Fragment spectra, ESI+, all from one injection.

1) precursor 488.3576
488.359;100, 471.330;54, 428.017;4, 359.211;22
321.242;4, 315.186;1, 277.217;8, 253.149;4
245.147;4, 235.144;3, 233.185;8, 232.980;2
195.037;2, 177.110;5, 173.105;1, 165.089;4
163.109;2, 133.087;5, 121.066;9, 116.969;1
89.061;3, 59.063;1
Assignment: Small ions: 133.087 C6H13O3+, 121.066 C8H9O+. Elutes at 1.2 min.

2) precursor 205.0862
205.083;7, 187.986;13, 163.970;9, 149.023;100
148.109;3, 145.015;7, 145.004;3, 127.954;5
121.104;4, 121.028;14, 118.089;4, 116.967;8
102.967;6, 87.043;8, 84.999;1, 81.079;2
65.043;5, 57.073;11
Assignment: [M+H-H2O]+ of C12H14O4, probably Monobutyl phthalate, CCCCOC(=O)c1ccccc1C(=O)O. Likely class: Benzene and substituted derivatives. (p = 0.75). Elutes at 1.1 min.
Possible structures for C12H14O4 [M+H-H2O]+ (probability): Monobutyl phthalate, CCCCOC(=O)c1ccccc1C(=O)O: 0.75; other: 0.25

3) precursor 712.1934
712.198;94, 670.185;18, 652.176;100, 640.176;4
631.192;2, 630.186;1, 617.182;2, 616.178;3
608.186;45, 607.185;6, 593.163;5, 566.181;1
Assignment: Losses from the precursor: C2H2O to 670.185, C2H4O2 to 652.176. Elutes at 1.3 min.

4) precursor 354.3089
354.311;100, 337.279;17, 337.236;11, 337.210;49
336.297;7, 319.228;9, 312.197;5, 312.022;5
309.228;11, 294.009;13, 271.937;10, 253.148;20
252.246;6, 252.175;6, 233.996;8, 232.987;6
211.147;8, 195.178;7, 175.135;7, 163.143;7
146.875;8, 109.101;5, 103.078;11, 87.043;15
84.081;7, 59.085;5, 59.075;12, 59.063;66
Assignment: Small ions: 109.101 C8H13+, 84.081 C5H10N+, 59.085 C4H11+. Elutes at 1.1 min.

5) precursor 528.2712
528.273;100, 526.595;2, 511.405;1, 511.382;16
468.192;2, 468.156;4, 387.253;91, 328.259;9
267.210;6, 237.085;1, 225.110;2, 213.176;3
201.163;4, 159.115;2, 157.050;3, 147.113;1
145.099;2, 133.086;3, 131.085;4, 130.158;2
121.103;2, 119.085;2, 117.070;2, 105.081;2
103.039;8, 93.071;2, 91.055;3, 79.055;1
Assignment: Losses from the precursor: C2H8NO4P to 387.253. Small ions: 103.039 C4H7O3+. Elutes at 1.1 min.

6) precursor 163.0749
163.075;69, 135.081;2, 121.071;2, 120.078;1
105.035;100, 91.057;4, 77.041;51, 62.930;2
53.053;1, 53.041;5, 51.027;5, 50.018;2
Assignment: Ion formula probably C10H11O2+. The call may need more than this one scan. (p = 0.74). Elutes at 0.9 min.
Possible structures for C10H10O2 [M+H]+ (probability): Allyl benzoate, C=CCOC(=O)c1ccccc1: 0.20; Benzoylacetone, CC(=O)CC(=O)c1ccccc1: 0.04; cyclopropyl benzoate, O=C(OC1CC1)c1ccccc1: 0.03; other: 0.73

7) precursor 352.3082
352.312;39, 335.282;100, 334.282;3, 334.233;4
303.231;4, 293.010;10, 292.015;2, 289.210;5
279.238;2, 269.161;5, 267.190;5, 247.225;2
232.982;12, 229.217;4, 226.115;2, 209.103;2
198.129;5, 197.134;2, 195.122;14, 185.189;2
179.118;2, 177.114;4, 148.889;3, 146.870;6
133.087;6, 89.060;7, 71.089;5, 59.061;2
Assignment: Losses from the precursor: NH3 to 335.282. Small ions: 133.087 C6H13O3+, 89.060 C4H9O2+. Elutes at 1.2 min.

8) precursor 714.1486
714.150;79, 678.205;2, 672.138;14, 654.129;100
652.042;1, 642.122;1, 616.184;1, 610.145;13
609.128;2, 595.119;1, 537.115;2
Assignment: Losses from the precursor: C2H2O to 672.138, C2H4O2 to 654.129. Elutes at 1.0 min.

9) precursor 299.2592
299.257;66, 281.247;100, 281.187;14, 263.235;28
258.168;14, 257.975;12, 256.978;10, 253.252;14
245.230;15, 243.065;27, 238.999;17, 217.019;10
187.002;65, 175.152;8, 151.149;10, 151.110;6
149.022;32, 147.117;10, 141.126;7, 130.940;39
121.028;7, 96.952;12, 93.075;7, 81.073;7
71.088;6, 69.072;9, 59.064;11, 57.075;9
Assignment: Ion formula probably C18H35O3+. A better scan would help confirm this. Elutes at 1.0 min.

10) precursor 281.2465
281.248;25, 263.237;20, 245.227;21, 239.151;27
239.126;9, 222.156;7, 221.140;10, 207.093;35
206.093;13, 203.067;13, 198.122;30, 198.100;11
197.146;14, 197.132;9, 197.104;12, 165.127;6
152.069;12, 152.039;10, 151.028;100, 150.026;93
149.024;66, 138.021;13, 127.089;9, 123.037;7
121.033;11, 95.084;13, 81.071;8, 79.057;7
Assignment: Losses from the precursor: H2O to 263.237, 2 H2O to 245.227. Small ions: 81.071 C6H9+. Elutes at 1.2 min.

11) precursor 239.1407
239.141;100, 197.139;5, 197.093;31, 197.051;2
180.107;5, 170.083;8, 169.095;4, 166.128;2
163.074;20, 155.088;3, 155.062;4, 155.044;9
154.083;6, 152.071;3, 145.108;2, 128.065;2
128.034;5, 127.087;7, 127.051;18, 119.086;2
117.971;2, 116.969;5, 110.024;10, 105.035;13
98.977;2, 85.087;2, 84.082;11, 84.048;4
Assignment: Losses from the precursor: C3H6 to 197.093. Small ions: 170.083 C8H12NO3+, 128.034 C5H6NO3+, 119.086 C9H11+, 110.024 C5H4NO2+, 84.082 C5H10N+. Possible markers: 84.082 (lysine or pipecolate immonium). Elutes at 1.2 min.

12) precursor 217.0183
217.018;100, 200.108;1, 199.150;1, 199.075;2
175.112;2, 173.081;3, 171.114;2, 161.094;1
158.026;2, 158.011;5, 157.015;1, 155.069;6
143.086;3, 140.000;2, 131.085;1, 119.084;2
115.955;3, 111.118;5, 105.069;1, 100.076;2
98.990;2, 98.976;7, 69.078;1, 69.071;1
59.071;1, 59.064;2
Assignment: No confident match or formula. Elutes at 1.2 min.

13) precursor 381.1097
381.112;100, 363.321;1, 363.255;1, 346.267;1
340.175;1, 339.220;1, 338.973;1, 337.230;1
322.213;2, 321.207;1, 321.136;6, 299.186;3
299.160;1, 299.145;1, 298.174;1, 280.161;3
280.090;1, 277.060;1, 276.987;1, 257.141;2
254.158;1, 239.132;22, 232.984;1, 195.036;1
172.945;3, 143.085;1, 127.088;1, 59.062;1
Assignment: Ion formula probably C20H22KO5+. Another ion of the same compound would help confirm this. Elutes at 0.9 min.

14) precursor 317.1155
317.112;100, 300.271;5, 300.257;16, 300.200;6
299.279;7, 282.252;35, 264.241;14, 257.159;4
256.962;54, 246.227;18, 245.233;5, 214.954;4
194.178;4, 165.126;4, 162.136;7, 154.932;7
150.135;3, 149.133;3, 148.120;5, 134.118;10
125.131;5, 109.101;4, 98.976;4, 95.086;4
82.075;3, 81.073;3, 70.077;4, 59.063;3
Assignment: Small ions: 149.133 C11H17+, 134.118 C6H16NO2+, 109.101 C8H13+, 95.086 C7H11+. Elutes at 1.1 min.

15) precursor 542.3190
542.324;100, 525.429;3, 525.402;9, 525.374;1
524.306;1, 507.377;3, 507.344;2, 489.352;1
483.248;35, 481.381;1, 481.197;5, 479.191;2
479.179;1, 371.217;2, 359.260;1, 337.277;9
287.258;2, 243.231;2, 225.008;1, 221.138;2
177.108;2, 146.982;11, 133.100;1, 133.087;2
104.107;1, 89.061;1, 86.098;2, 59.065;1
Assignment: Losses from the precursor: C3H9N to 483.248. Small ions: 133.087 C6H13O3+. Elutes at 1.3 min.

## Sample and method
Organism: Homo sapiens
Method: QTOF positive mode
Material: white subcutaneous adipose tissue
Study: Metabolomics Workbench ST000662 - GNPS - Lipidomics of hormone-sensitive lipase variants
MassIVE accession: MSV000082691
